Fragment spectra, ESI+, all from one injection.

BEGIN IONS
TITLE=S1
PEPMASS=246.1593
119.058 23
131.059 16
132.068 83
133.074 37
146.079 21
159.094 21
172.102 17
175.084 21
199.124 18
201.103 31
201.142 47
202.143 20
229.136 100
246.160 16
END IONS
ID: Ion formula probably C14H20N3O+. Much of the strong signal is not assigned to this ion. Retention time: 2.7 min.

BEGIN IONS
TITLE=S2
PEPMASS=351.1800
145.079 12
159.090 5
248.107 10
266.110 5
287.123 9
288.135 8
301.140 11
305.138 7 C17H21O5+
306.148 10
308.205 5
315.159 8 C19H23O4+
333.171 39 C19H25O5+
334.178 11
351.180 100 C19H27O6+ (precursor)
END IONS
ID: Ion formula probably C19H27O6+. The call may need more than this one scan. Estimated probability 0.68. Retention time: 2.8 min.

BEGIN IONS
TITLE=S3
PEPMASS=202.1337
56.929 6
98.976 6
107.080 8
112.034 6
134.066 7
146.071 44 C8H8N3+
147.079 69
160.087 16 C9H10N3+
161.093 14
172.090 6
173.096 7
176.809 7
185.106 7 C12H13N2+
202.136 100 C12H16N3+ (precursor)
END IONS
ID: Ion C12H16N3+, likely [M+H]+ of C12H15N3; structure open. A better scan would help confirm this. Estimated probability 0.77. Retention time: 2.8 min.

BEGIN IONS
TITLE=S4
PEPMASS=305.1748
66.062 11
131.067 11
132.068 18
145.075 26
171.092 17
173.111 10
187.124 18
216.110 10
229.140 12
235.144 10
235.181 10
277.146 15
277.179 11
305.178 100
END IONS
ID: Losses from the precursor: CO to 277.179, C2H4 to 277.146. Retention time: 2.8 min.

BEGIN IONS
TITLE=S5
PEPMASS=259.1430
119.060 18 C7H7N2+
131.059 25 C8H7N2+
132.069 80
133.074 20
145.077 35 C9H9N2+
199.128 12
213.112 21
213.138 41 C14H17N2+
223.133 16
241.134 100 C15H17N2O+
241.181 13
242.136 14
243.153 33
259.144 95 C15H19N2O2+ (precursor)
END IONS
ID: Ion C15H19N2O2+, likely [M+H]+ of C15H18N2O2; structure open. Estimated probability 0.79. Retention time: 3.0 min.

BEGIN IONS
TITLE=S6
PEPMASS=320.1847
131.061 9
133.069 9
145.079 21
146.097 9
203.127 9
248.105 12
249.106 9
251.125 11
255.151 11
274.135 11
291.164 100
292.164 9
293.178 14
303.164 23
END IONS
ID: Losses from the precursor: HCN to 293.178. Retention time: 3.0 min.

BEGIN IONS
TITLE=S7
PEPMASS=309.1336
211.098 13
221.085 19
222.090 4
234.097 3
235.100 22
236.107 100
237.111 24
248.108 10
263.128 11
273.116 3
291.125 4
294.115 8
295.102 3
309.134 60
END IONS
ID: Reads as metal adduct ion. Estimated probability 0.65. Retention time: 3.3 min.

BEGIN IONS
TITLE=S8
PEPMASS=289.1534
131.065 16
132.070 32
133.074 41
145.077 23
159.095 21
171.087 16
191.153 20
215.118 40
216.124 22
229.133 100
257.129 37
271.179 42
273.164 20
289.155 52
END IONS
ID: Losses from the precursor: CH4O to 257.129, C2H4O2 to 229.133. Retention time: 3.3 min.

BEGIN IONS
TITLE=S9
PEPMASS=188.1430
119.084 2 C9H11+
130.063 1
132.079 2
145.083 2
147.103 2
160.113 21 C11H14N+
160.940 1
161.114 2
163.119 1
170.099 2
170.120 1
172.111 2 C12H14N+
186.129 5
188.145 100 C13H18N+ (precursor)
END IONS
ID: Ion C13H18N+, likely [M+H]+ of C13H17N; structure open. A better scan would help confirm this. Estimated probability 0.89. Retention time: 3.3 min.
Candidates for C13H17N [M+H]+, with the chance of each: 1,2,3,4,5,6,7,8-octahydroacridine, c1c2c(nc3c1CCCC3)CCCC2, p=18% | 9-methyl-2,3,5,6,7,8-hexahydro-1H-cyclopenta[b]quinoline, Cc1c2c(nc3c1CCC3)CCCC2, p=5% | 7-methyl-1-azatricyclo[7.3.1.05,13]trideca-5,7,9(13)-triene, Cc1cc2c3c(c1)CCCN3CCC2, p=4% | other, p=73%

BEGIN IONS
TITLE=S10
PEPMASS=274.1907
62.976 6
132.068 23
133.078 9
145.078 12
146.111 5
161.106 5 C10H13N2+
173.110 5
174.105 8
229.175 31
230.176 9
231.154 7
257.166 100 C16H21N2O+
258.171 9
274.188 23
END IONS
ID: Ion C16H24N3O+, likely [M+H]+ of C16H23N3O; structure open. A better scan would help confirm this. Estimated probability 0.74. Retention time: 3.3 min.

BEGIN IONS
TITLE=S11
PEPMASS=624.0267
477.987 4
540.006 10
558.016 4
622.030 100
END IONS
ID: Reads as inorganic or metal-containing ion. A better scan would help confirm this. Estimated probability 0.62. Retention time: 3.3 min.

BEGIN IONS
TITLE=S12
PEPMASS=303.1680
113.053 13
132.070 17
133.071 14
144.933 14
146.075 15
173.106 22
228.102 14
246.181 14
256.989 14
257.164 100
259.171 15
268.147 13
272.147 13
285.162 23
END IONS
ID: Ion formula probably C17H23N2O3+. Retention time: 3.4 min.

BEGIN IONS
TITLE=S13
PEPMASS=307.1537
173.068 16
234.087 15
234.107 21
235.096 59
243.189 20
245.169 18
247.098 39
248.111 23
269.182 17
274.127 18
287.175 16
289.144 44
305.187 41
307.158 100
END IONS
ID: Ion formula probably C17H23O5+. Much of the strong signal is not assigned to this ion. Retention time: 3.4 min.

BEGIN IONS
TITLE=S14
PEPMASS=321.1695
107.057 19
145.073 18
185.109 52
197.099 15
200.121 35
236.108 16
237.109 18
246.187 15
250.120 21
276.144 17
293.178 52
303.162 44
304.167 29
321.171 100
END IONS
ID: Losses from the precursor: H2O to 303.162, CO to 293.178. Retention time: 3.4 min.

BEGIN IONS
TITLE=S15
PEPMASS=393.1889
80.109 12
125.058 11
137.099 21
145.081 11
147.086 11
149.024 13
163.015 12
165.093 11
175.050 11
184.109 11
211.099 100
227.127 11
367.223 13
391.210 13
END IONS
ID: Ion formula probably C21H29O7+. A better scan would help confirm this. Much of the strong signal is not assigned to this ion. Retention time: 3.5 min.

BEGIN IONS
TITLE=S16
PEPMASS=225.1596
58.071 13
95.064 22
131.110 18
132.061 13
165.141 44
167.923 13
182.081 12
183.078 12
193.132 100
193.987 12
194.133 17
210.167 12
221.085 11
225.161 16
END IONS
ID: Losses from the precursor: C2H4O2 to 165.141. Retention time: 3.5 min.

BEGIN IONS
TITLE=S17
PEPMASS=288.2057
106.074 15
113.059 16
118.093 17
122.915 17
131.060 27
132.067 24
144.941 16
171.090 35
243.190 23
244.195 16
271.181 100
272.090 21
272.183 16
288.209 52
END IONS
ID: Ion formula probably C17H26N3O+. Much of the strong signal is not assigned to this ion. Retention time: 3.6 min.

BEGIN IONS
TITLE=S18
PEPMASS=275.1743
131.062 26 C8H7N2+
132.070 51
132.958 14
133.076 17
145.078 17
146.082 10
159.092 16 C10H11N2+
227.155 9 C15H19N2+
229.172 42 C15H21N2+
230.173 11
257.165 100 C16H21N2O+
258.172 14
273.163 10
275.178 40 C16H23N2O2+ (precursor)
END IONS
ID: Ion C16H23N2O2+, likely [M+H]+ of C16H22N2O2; structure open. A better scan would help confirm this. Estimated probability 0.73. Retention time: 3.7 min.

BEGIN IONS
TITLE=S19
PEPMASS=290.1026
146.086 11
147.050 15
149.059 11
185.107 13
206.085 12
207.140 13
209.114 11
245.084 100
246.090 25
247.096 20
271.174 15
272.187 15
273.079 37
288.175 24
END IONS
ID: Ion formula probably C16H12N5O+. Retention time: 3.7 min.

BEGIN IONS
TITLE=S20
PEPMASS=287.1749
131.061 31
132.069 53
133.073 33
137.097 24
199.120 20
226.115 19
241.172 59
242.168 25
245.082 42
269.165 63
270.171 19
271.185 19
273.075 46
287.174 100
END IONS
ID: Ion C17H23N2O2+, likely [M+H]+ of C17H22N2O2; structure open. Retention time: 3.8 min.

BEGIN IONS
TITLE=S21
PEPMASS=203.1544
50.982 4
55.976 4
62.971 3
92.048 3
103.002 4
104.983 4
119.059 8 C7H7N2+
131.061 19 C8H7N2+
132.069 100
133.072 10
145.078 30 C9H9N2+
146.081 6
163.015 4
203.155 74 C13H19N2+ (precursor)
END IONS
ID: Ion C13H19N2+, likely [M+H]+ of C13H18N2; structure open. A better scan would help confirm this. Estimated probability 0.81. Retention time: 3.9 min.
Candidates for C13H18N2 [M+H]+, with the chance of each: 2-hexyl-1H-benzimidazole, CCCCCCc1nc2ccccc2[nH]1, p=17% | other, p=83%

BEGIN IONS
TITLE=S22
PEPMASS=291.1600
129.039 4
143.069 5
179.232 4
198.075 4
207.151 5
215.143 5
222.094 7
235.102 7
243.189 5
247.101 10 C15H11N4+
248.106 39
249.109 9
274.134 10 C18H16N3+
291.161 100 C18H19N4+ (precursor)
END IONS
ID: Ion C18H19N4+, likely [M+H]+ of C18H18N4; structure open. A better scan would help confirm this. Estimated probability 0.71. Retention time: 3.9 min.
Candidates for C18H18N4 [M+H]+, with the chance of each: spiro[1,3-dihydroimidazo[4,5-b]phenazine-2,1'-cyclohexane], c1ccc2nc3cc4c(cc3nc2c1)NC1(CCCCC1)N4, p=19% | other, p=81%

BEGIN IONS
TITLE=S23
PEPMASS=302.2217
133.073 11
145.079 30
177.101 10 C10H13N2O+
229.169 12 C15H21N2+
240.927 10
243.189 12
257.114 11
257.202 54 C17H25N2+
262.985 11
285.199 100 C18H25N2O+
286.110 11
286.205 27
287.206 21
302.223 52 C18H28N3O+ (precursor)
END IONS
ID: Ion C18H28N3O+, likely [M+H]+ of C18H27N3O; structure open. A better scan would help confirm this. Estimated probability 0.87. Retention time: 3.9 min.
Candidates for C18H27N3O [M+H]+, with the chance of each: NC(=O)CCCCCCCCCCc1nc2ccccc2[nH]1 (in silico), p=17% | other, p=83%

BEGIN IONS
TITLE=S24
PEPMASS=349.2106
129.055 14 C6H9O3+
132.067 19 C5H10NO3+
147.092 16 C9H11N2+
161.067 14
283.141 21
299.176 86 C18H23N2O2+
300.183 22
307.186 14
313.191 17 C19H25N2O2+
314.189 29
317.182 28
331.203 75 C19H27N2O3+
332.212 19
349.210 100 C19H29N2O4+ (precursor)
END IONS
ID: Ion formula probably C19H29N2O4+. Estimated probability 0.57. Retention time: 3.9 min.

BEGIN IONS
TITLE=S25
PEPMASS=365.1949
92.941 12
159.096 10
172.934 11
195.191 10
200.232 12
221.088 18
226.094 11
235.098 10 C14H11N4+
236.107 100 C16H14NO+
237.109 31
347.179 12
348.166 11
350.177 22
365.199 75 C21H25N4O2+ (precursor)
END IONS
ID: Ion formula probably C21H25N4O2+. Estimated probability 0.54. Retention time: 4.0 min.

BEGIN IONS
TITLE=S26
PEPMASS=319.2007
131.063 10
132.069 28
133.077 32 C8H9N2+
145.080 8
146.073 8
173.108 12 C11H13N2+
241.169 11 C16H21N2+
249.116 11
251.152 13
269.166 100 C17H21N2O+
269.208 8
287.178 10 C17H23N2O2+
301.193 37 C18H25N2O2+
319.203 45 C18H27N2O3+ (precursor)
END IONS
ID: Ion formula probably C18H27N2O3+. A better scan would help confirm this. Estimated probability 0.81. Retention time: 4.0 min.

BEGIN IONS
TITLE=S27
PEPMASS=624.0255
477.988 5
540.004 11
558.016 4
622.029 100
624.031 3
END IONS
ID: Reads as inorganic or metal-containing ion. A better scan would help confirm this. Estimated probability 0.64. Retention time: 4.2 min.

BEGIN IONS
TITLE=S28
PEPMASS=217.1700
92.039 3
116.925 2
119.062 5 C7H7N2+
129.062 2
131.061 10 C8H7N2+
132.068 58
132.955 2
133.073 11
145.076 31 C9H9N2+
146.080 8
151.083 2
157.036 2
192.975 2
217.171 100 C14H21N2+ (precursor)
END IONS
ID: Ion C14H21N2+, likely [M+H]+ of C14H20N2; structure open. A better scan would help confirm this. Estimated probability 0.86. Retention time: 4.3 min.

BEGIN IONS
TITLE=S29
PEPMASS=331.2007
131.060 33 C8H7N2+
132.065 24 C5H10NO3+
145.076 34 C9H9N2+
146.092 20
149.059 19 C9H9O2+
160.097 20 C7H14NO3+
173.069 57 C10H9N2O+
174.083 21
219.177 20
299.174 100 C18H23N2O2+
300.175 29
312.166 20
313.194 31 C19H25N2O2+
331.203 53 C19H27N2O3+ (precursor)
END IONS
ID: Ion formula probably C19H27N2O3+. The call may need more than this one scan. Estimated probability 0.57. Retention time: 4.4 min.

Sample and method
MS platform: impact
Sample: extract: carbon solid-phase filter; material: sea surface water; method: injection 20 uL
Study: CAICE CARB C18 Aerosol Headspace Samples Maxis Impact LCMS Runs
Keywords: CAICE
